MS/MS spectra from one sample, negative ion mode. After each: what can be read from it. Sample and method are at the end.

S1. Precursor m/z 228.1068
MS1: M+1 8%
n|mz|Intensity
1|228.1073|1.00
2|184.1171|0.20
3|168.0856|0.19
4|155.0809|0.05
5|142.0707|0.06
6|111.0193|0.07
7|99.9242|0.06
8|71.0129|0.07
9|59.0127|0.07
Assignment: Ion formula probably C10H15N2O4-. The selected precursor is its M+1 isotope peak. RT 1.1 min. Energy setting: 57.

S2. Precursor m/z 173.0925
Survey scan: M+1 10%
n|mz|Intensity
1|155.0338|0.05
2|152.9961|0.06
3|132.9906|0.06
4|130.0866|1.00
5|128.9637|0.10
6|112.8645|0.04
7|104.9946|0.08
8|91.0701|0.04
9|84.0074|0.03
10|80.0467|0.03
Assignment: Likely formula C7H14N2O3 ([M-H]-, ion C7H13N2O3-). This scan alone may not settle the call. RT 1.1 min. Energy setting: 57.
Peaks:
  m/z 130.0866 C6H12NO2- loss of HNCO

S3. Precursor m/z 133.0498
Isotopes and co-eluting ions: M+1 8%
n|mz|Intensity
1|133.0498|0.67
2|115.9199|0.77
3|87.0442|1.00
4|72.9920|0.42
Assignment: Ion formula probably C5H9O4-. RT 1.1 min. Energy setting: 57.
Peaks:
  m/z 133.0498 C5H9O4- (precursor)
  m/z 87.0442 C4H7O2- loss of CH2O2
  m/z 72.9920 C2HO3- loss of C3H8O

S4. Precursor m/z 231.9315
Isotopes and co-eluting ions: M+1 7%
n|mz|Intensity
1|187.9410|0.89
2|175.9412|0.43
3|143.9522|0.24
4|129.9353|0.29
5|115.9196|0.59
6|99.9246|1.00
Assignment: Likely inorganic or metal-containing ion. RT 1.1 min. Energy setting: 57.

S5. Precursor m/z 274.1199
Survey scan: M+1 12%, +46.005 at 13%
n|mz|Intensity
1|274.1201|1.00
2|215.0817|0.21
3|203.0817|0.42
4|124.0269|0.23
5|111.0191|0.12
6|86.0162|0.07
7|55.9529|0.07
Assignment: Tentatively Cyclo(S-Phe-S-Gln), NC(=O)CCC1NC(=O)C(Cc2ccccc2)NC1=O or a related isomer (C14H17N3O3, [M-H]-). RT 1.1 min. Energy setting: 57.
Possible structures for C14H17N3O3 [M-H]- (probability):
  Cyclo(S-Phe-S-Gln), NC(=O)CCC1NC(=O)C(Cc2ccccc2)NC1=O, p=0.70
  other, p=0.30
Peaks:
  m/z 274.1201 C14H16N3O3- (precursor)
  m/z 215.0817 C12H11N2O2- loss of C2H5NO
  m/z 203.0817 C11H11N2O2- loss of C3H5NO
  m/z 111.0191 C4H3N2O2-

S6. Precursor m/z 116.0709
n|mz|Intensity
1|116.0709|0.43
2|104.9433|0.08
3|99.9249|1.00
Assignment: Composition C5H10NO2-; not identified further. This scan alone may not settle the call. The spectrum may be mixed. RT 1.2 min. Energy setting: 57.

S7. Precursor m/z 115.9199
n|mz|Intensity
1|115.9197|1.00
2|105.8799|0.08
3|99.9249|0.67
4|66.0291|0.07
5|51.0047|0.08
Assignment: Likely inorganic or metal-containing ion. The spectrum may be mixed. RT 1.2 min. Energy setting: 57.

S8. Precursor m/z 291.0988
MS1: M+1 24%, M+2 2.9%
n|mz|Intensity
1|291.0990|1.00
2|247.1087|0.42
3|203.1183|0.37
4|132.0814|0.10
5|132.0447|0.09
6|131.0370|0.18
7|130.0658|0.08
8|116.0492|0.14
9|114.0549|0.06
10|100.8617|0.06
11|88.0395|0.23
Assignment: Ion formula probably C14H15N2O5-. RT 1.2 min. Energy setting: 57.
Peaks:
  m/z 291.0990 C14H15N2O5- (precursor)
  m/z 247.1087 C13H15N2O3- loss of CO2
  m/z 203.1183 C12H15N2O- loss of C2O4
  m/z 132.0814 C9H10N-
  m/z 132.0447 C8H6NO-
  m/z 130.0658 C9H8N-
  m/z 116.0492 C8H6N-
  m/z 114.0549 C5H8NO2-
  m/z 88.0395 C3H6NO2-

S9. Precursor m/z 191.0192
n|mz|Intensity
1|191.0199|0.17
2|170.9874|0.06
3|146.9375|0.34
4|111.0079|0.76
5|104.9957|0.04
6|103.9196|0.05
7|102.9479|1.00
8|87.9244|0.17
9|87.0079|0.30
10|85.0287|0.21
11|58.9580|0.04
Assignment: Composition C6H7O7-; not identified further. Some main peaks are unassigned, so the spectrum may be mixed. The spectrum may be mixed. RT 1.2 min. Energy setting: 57.

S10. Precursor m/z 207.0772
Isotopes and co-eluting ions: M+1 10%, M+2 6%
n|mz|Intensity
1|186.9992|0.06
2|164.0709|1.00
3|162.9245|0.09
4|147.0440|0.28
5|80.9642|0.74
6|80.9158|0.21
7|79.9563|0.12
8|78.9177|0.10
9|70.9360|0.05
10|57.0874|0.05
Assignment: Likely N-carbamoylphenylalanine, NC(=O)NC(Cc1ccccc1)C(=O)O (C10H12N2O3, [M-H]-). RT 1.2 min. Energy setting: 57.
Possible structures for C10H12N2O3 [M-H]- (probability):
  N-carbamoylphenylalanine, NC(=O)NC(Cc1ccccc1)C(=O)O, p=0.76
  other, p=0.24
Peaks:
  m/z 164.0709 C9H10NO2- loss of HNCO
  m/z 147.0440 C9H7O2- (piece *C(Cc1ccccc1)C(=O)O)

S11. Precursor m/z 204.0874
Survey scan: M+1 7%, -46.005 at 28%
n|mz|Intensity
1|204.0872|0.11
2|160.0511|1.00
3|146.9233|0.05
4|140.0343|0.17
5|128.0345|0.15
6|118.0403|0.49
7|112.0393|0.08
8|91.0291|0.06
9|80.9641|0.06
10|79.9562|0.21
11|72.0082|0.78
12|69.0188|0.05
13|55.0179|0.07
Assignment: Composition C8H14NO5-; not identified further. RT 1.2 min. Energy setting: 57.

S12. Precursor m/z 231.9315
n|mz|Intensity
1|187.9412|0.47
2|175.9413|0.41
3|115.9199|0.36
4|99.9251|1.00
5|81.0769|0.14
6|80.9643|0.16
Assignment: Likely inorganic or metal-containing ion. RT 1.2 min. Energy setting: 57.

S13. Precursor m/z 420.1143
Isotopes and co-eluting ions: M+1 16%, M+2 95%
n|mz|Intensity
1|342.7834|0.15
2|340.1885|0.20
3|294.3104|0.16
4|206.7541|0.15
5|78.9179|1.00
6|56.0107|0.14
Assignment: Ion formula probably C17H23BrN7O-. This scan alone may not settle the call. RT 1.2 min. Energy setting: 57.
Peaks:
  m/z 340.1885 C17H22N7O- loss of HBr
  m/z 78.9179 Br-

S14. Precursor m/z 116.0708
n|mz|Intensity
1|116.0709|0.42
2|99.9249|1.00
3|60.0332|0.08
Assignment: Composition C5H10NO2-; not identified further. This scan alone may not settle the call. The spectrum may be mixed. RT 1.2 min. Energy setting: 57.

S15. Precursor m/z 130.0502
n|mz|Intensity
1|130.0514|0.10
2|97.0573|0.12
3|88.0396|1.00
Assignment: Composition C5H8NO3-; not identified further. This scan alone may not settle the call. The spectrum may be mixed. RT 1.2 min. Energy setting: 57.
Possible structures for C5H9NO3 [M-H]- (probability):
  N-acetylalanine, CC(=O)NC(C)C(=O)O, p=0.20
  N-Acetyl-beta-alanine, CC(=O)NCCC(=O)O, p=0.07
  other, p=0.73
Peaks:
  m/z 130.0514 C5H8NO3- (precursor)
  m/z 88.0396 C3H6NO2- loss of C2H2O

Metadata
Acquired on: Thermo Q Exactive HF hybrid Orbitrap
Material: bacterial growth medium
Treatment: Warfarinsodium
Medium: Brain Heart Infusion
Run type: medium control
Dose: 20 µM
Sample metadata: sample source: bacterial growth media
Study: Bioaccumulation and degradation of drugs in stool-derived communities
